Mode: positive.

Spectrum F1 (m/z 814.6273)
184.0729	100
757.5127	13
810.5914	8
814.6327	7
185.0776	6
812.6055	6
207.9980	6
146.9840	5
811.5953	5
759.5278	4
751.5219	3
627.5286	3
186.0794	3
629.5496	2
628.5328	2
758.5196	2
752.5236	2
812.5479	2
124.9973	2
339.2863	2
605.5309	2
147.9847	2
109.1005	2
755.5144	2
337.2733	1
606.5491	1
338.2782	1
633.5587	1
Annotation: Probably PC 38:2, C46H88NO8P, as [M+H]+. A better scan would help confirm this. Estimated probability 0.84. Observed at 12.0 min.
Assigned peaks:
  814.6327 precursor
  146.9840 C4H4O4P+

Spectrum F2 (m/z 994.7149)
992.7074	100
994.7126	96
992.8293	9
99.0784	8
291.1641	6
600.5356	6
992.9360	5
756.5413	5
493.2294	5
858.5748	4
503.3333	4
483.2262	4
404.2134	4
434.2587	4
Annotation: Ion formula C54H101NNaO13+; adduct and structure open. Another ion of the same compound would help confirm this. Observed at 11.9 min.

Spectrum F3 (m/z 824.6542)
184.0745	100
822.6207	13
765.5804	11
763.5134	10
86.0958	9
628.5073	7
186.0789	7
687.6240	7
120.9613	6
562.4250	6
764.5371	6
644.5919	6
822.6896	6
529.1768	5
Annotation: Ion formula probably C48H91NO7P+. A better scan would help confirm this. Observed at 11.9 min.

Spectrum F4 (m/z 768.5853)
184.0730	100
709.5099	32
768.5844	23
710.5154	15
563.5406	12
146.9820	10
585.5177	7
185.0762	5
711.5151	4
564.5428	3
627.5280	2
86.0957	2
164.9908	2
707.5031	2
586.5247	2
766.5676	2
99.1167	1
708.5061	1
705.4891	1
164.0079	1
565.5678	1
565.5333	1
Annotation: Ion formula probably C44H83NO7P+. A better scan would help confirm this. Estimated probability 0.66. Observed at 12.2 min.
Assigned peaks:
  768.5844 precursor
  563.5406 C37H71O3+

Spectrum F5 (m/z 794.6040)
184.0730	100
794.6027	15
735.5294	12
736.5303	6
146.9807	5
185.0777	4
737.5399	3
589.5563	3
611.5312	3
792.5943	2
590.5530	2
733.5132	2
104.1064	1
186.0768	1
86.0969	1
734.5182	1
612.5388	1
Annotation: Ion C46H85NO7P+, likely [M+H]+ of C46H84NO7P; structure open. Class: Glycerophospholipids. A better scan would help confirm this. Estimated probability 0.84. Observed at 11.7 min.
Assigned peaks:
  794.6027 precursor
  735.5294 C43H76O7P+ (loss of C3H9N)

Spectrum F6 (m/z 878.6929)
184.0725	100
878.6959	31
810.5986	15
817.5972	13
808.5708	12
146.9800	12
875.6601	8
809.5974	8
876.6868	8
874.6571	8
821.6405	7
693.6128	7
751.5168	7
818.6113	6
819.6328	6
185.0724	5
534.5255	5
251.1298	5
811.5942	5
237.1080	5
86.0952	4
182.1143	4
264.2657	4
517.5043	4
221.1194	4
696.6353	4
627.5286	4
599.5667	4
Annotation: A weak lead: PC O-44:5, C52H96NO7P, [M+H]+. A better scan would help confirm this. Estimated probability 0.69. Observed at 12.4 min.
Assigned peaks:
  878.6959 precursor
  821.6405 C49H90O7P+ (loss of C3H7N)
  693.6128 C40H86O6P+
  534.5255 C35H68NO2+

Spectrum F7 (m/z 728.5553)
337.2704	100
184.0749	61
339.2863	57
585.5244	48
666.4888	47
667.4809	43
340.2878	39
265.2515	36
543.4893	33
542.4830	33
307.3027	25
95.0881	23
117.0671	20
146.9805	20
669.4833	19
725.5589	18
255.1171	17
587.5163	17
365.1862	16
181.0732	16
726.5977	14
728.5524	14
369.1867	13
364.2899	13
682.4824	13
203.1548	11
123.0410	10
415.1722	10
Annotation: Ion formula probably C41H79NO7P+. Estimated probability 0.58. Observed at 12.3 min.
Assigned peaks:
  728.5524 precursor
  669.4833 C38H70O7P+ (loss of C3H9N)
  666.4888 C38H69NO6P+ (loss of C3H10O)
  587.5163 C35H72O4P+
  585.5244 C39H69O3+
  365.1862 C20H30O4P+
  265.2515 C18H33O+
  255.1171 C20H15+
  181.0732 C9H11NO3+•

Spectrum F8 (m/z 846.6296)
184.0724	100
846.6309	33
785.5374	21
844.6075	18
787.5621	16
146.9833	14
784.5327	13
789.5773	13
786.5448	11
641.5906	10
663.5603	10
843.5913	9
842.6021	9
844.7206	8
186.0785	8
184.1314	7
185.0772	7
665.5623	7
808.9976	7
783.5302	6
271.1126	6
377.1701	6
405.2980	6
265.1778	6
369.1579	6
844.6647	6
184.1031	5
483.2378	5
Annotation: Ion formula probably C48H90NNaO7P+. A better scan would help confirm this. Estimated probability 0.73. Observed at 12.4 min.
Assigned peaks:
  846.6309 precursor
  789.5773 C45H83NaO7P+ (loss of C3H7N)
  787.5621 C45H81NaO7P+ (loss of C3H9N)
  641.5906 C46H75N+•
  271.1126 C20H15O+
  265.1778 C14H26NaO3+
  184.1314 C8H19NNaO2+
  146.9833 C4H4O4P+

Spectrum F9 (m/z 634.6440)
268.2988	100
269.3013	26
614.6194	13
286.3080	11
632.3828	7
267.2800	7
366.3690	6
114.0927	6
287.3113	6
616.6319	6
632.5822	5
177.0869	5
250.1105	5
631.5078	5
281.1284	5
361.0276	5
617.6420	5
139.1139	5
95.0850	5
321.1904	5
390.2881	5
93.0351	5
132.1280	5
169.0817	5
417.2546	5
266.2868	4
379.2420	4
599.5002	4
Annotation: Ion formula probably C42H84NO2+. A better scan would help confirm this. Estimated probability 0.89. Observed at 12.4 min.
Assigned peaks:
  268.2988 C18H38N+
  95.0850 C7H11+

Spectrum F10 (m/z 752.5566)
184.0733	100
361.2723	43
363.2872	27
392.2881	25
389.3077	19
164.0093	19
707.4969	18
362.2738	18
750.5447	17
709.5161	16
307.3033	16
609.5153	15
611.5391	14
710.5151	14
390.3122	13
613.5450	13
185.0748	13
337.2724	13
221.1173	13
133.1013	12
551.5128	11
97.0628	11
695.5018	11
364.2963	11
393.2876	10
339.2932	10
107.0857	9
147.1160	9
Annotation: Ion formula probably C43H79NO7P+. Class: Glycerophospholipids. Estimated probability 0.75. Observed at 12.1 min.
Assigned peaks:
  710.5151 C40H73NO7P+ (loss of C3H6)
  709.5161 C41H74O7P+ (loss of C2H5N)
  707.4969 C41H72O7P+ (loss of C2H7N)
  695.5018 C40H72O7P+ (loss of C3H7N)
  611.5391 C41H71O3+
  393.2876 C23H39NO4+•
  390.3122 C21H45NO3P+
  389.3077 C28H39N+•
  364.2963 C19H43NO3P+
  363.2872 C23H39O3+
  361.2723 C23H37O3+
  339.2932 C24H37N+•
  337.2724 C21H37O3+
  221.1173 C13H17O3+
  147.1160 C11H15+
  133.1013 C10H13+
  107.0857 C8H11+

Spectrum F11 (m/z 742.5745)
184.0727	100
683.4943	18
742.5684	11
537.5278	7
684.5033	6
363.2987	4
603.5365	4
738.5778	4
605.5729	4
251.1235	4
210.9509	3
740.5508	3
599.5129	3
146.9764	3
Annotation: Probably PC O-34:3, C42H80NO7P, as [M+H]+. Estimated probability 0.76. Observed at 11.9 min.

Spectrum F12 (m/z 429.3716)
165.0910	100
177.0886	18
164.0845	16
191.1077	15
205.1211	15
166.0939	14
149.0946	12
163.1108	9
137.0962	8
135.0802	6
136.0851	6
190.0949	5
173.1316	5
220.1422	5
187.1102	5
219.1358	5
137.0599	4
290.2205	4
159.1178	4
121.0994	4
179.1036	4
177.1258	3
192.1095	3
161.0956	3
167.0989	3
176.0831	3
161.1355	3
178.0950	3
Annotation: Ion formula C29H49O2+; adduct and structure open. A better scan would help confirm this. Estimated probability 0.97. Observed at 11.8 min.
Assigned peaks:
  205.1211 C13H17O2+
  173.1316 C13H17+
  165.0910 C10H13O2+
  163.1108 C11H15O+
  137.0962 C9H13O+
  137.0599 C8H9O2+
  135.0802 C9H11O+

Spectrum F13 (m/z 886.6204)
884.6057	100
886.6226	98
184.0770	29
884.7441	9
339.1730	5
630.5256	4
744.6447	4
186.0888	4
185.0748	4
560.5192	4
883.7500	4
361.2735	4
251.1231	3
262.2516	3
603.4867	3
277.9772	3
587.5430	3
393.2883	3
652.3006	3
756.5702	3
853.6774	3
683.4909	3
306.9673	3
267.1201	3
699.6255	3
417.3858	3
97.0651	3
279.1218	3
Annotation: Ion formula C46H89NNaO13+; adduct and structure open. Another ion of the same compound would help confirm this. Observed at 11.8 min.

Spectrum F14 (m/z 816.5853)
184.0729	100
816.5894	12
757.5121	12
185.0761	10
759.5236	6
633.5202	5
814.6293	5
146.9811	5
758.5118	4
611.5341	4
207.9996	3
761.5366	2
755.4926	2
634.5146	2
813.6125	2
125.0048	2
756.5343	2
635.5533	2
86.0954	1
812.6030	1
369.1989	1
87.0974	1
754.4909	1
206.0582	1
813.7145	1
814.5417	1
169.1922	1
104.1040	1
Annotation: Ion formula probably C46H84NNaO7P+. Class: Glycerophospholipids. Estimated probability 0.85. Observed at 12.2 min.
Assigned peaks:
  816.5894 precursor
  758.5118 C42H74NNaO7P+ (loss of C4H10)
  757.5121 C43H75NaO7P+ (loss of C3H9N)
  146.9811 C2H5NaO4P+

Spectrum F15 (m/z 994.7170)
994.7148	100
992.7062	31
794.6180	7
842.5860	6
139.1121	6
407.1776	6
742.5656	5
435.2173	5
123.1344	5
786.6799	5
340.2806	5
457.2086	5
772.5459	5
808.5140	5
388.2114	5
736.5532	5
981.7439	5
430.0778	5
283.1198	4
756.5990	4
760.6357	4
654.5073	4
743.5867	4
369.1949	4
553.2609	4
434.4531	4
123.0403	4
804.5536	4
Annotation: Ion formula probably C54H101NNaO13+. Another ion of the same compound would help confirm this. Estimated probability 0.89. Observed at 12.5 min.
Assigned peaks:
  994.7148 precursor
  808.5140 C42H75NNaO12+
  786.6799 C46H92NO8+
  760.6357 C51H84O4+•
  742.5656 C38H80NO12+
  736.5532 C39H78NO11+
  654.5073 C39H69NNaO5+
  553.2609 C26H42NaO11+
  388.2114 C22H30NO5+
  369.1949 C22H27NO4+•
  340.2806 C18H39NNaO3+
  283.1198 C17H17NO3+•
  139.1121 C9H15O+

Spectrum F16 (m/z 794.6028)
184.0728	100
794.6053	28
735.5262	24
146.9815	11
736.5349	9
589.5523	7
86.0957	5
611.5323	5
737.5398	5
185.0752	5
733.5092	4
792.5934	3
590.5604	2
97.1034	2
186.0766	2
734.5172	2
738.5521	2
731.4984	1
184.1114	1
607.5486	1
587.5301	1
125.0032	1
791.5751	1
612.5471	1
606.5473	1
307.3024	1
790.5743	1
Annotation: Probably PC O-38:5, C46H84NO7P, as [M+H]+. A better scan would help confirm this. Estimated probability 0.74. Observed at 12.2 min.
Assigned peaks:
  794.6053 precursor
  589.5523 C39H73O3+
  86.0957 C5H12N+

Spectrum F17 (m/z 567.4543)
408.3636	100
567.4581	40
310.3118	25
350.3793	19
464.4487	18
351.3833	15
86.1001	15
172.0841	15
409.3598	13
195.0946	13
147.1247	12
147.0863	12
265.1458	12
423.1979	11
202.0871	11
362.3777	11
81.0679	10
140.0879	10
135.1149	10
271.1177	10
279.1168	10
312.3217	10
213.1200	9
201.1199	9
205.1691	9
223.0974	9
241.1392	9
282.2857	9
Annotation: Ion C33H63N2O3S+, likely [M+H]+ of C33H62N2O3S; structure open. Class: Carboxylic acids and derivatives. A better scan would help confirm this. Estimated probability 0.72. Observed at 12.1 min.
Assigned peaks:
  567.4581 precursor
  409.3598 C25H49N2S+
  408.3636 C26H50NS+
  362.3777 C25H48N+
  350.3793 C24H48N+
  310.3118 C20H40NO+
  205.1691 C13H21N2+
  202.0871 C12H12NO2+
  195.0946 C10H15N2S+

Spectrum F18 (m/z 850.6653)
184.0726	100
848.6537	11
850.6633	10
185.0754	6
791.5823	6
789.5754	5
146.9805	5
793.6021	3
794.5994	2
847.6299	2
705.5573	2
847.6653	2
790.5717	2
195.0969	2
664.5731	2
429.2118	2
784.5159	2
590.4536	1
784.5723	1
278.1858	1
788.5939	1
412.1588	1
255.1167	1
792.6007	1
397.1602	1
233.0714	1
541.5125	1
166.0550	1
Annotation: Ion C50H93NO7P+, likely [M+H]+ of C50H92NO7P; structure open. Estimated probability 0.74. Observed at 12.0 min.

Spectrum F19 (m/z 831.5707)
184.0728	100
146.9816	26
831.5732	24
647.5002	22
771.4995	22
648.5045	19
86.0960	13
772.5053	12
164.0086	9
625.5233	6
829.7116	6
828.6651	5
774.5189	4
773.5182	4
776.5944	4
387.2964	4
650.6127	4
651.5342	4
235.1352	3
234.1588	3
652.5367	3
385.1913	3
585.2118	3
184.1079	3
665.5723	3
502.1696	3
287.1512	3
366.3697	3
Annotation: Ion formula probably C46H82NNaO8P+. Class: Glycerophospholipids. The selected precursor is its M+1 isotope peak. Estimated probability 0.87. Observed at 12.1 min.

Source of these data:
Organism or sample type: Homo sapiens
MS platform: maXis
Method: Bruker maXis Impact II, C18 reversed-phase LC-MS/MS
Material: sputum
Clinical group: cystic fibrosis
Extract: ethyl acetate and methanol
Study: Longitudinal CF Sputum Samples
